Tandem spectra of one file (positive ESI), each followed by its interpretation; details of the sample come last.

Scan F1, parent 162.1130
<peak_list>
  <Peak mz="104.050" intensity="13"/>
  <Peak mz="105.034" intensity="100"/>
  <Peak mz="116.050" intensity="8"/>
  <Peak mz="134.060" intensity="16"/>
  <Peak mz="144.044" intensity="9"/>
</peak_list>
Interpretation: The ion is C7H16NO3+. This scan alone may not settle the call. Some main peaks are unassigned, so the spectrum may be mixed. tR 10 s.

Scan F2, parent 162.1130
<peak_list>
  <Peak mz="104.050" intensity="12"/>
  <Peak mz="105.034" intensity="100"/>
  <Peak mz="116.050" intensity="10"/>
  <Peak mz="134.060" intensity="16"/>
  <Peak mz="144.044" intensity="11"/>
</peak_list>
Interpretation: The ion is C7H16NO3+. This scan alone may not settle the call. Some main peaks are unassigned, so the spectrum may be mixed. tR 11 s.

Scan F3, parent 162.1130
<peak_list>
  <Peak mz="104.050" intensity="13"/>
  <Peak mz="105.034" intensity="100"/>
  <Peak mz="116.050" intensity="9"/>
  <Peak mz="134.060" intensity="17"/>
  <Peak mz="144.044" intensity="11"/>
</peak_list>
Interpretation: The ion is C7H16NO3+. This scan alone may not settle the call. Some main peaks are unassigned, so the spectrum may be mixed. tR 11 s.

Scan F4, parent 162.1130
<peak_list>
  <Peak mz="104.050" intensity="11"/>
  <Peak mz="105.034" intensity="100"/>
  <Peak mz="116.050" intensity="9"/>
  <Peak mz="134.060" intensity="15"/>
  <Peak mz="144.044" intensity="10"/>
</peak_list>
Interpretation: The ion is C7H16NO3+. This scan alone may not settle the call. Some main peaks are unassigned, so the spectrum may be mixed. tR 12 s.

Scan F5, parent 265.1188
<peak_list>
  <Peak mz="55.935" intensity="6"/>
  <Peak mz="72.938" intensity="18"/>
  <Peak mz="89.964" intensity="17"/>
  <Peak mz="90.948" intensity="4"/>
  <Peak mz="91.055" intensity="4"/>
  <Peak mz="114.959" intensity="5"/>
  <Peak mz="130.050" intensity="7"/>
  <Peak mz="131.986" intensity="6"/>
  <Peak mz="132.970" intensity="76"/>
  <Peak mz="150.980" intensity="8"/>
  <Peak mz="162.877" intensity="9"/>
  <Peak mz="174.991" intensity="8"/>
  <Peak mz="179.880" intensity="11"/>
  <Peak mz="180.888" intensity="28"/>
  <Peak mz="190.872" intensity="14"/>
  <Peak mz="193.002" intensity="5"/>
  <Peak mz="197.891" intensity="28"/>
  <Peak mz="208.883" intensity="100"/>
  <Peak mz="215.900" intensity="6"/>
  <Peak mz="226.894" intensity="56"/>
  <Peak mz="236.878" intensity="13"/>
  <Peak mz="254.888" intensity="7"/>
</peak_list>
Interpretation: Tentative composition C13H17N2O4+. This scan alone may not settle the call. Some main peaks are unassigned, so the spectrum may be mixed. tR 13 s.

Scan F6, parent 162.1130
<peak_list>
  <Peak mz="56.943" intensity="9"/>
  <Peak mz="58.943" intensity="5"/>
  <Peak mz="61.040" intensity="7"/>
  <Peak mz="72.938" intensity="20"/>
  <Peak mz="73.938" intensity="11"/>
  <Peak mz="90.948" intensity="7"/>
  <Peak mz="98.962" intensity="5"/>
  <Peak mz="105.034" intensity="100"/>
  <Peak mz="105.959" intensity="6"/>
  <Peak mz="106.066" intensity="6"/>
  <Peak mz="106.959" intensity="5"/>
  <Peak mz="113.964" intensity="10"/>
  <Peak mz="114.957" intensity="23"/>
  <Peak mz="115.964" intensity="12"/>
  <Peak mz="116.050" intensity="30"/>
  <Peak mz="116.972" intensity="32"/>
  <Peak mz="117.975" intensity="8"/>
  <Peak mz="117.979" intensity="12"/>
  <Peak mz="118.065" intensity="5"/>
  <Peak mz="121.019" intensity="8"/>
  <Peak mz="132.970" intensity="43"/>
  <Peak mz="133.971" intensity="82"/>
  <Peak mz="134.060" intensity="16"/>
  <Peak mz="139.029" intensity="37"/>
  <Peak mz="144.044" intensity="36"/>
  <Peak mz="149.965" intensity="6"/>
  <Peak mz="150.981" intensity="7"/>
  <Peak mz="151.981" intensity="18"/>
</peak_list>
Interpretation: The ion is C7H16NO3+. This scan alone may not settle the call. tR 13 s.

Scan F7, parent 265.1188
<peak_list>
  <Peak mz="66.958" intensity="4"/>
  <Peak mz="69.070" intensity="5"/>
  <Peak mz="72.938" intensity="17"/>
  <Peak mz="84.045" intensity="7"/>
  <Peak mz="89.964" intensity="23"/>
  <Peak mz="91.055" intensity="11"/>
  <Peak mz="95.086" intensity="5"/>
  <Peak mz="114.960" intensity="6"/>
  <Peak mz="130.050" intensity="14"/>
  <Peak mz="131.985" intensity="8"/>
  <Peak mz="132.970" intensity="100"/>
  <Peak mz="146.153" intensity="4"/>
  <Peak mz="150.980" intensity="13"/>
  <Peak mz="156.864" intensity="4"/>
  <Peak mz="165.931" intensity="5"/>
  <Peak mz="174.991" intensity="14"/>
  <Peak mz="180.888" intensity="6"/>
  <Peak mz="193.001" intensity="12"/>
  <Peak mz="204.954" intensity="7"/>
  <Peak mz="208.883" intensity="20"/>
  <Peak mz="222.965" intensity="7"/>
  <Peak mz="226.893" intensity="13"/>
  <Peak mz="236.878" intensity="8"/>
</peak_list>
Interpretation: Tentative composition C13H17N2O4+. This scan alone may not settle the call. Some main peaks are unassigned, so the spectrum may be mixed. tR 13 s.

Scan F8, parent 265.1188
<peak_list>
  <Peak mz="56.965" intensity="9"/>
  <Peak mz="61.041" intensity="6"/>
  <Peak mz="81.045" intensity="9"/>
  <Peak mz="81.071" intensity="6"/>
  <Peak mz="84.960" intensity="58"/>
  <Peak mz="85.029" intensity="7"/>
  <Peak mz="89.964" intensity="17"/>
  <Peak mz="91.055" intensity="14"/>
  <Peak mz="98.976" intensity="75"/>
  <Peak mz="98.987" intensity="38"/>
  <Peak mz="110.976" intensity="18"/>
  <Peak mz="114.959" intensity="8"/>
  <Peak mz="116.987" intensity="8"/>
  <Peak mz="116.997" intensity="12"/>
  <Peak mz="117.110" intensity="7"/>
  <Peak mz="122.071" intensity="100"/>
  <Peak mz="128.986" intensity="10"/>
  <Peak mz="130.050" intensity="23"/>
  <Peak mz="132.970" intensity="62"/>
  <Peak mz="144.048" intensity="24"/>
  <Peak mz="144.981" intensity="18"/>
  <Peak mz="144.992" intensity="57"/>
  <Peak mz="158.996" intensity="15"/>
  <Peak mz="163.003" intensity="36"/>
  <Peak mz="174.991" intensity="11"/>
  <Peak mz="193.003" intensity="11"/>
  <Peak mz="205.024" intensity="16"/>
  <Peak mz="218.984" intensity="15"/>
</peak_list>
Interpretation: Tentative composition C13H17N2O4+. This scan alone may not settle the call. Some main peaks are unassigned, so the spectrum may be mixed. tR 14 s.

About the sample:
Source given for the study: chemicals
MS platform: Q Exactive Plus
Material: skin swab extract
Extract: 50% ethanol
Treatment: carnitine spot, 10 uM
Method: positive mode, Q Exactive Plus
Title: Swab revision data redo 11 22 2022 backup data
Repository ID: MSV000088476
